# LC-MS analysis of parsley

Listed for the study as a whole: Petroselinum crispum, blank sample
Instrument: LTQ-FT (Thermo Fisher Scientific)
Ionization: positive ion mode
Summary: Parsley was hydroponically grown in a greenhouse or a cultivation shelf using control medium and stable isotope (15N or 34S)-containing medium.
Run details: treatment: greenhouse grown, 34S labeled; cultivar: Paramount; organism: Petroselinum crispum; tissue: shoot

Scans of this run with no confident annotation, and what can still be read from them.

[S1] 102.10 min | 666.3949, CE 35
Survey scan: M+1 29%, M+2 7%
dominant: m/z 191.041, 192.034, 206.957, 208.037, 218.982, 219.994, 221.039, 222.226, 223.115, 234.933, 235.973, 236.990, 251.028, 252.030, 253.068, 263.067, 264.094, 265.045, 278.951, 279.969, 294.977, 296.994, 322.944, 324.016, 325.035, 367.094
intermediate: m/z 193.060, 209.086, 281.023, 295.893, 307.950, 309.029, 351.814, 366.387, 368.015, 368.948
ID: Formula candidates: C30H62NNaO11P+ 0.27.

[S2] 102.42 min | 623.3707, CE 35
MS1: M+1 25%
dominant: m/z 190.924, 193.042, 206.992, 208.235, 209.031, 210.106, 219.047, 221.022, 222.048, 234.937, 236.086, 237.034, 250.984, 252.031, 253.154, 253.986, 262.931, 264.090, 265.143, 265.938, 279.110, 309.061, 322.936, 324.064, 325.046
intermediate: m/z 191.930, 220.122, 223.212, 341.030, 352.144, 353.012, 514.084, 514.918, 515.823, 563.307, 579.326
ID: Formula candidates: C25H61N4O7P2S+ 0.18.

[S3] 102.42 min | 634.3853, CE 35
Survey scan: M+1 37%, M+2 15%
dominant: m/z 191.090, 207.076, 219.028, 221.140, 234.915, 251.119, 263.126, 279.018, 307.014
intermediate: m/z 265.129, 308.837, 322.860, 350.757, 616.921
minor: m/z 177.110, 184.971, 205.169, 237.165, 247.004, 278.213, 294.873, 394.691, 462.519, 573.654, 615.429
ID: Formula candidates: C37H52N3O6+ 0.23.
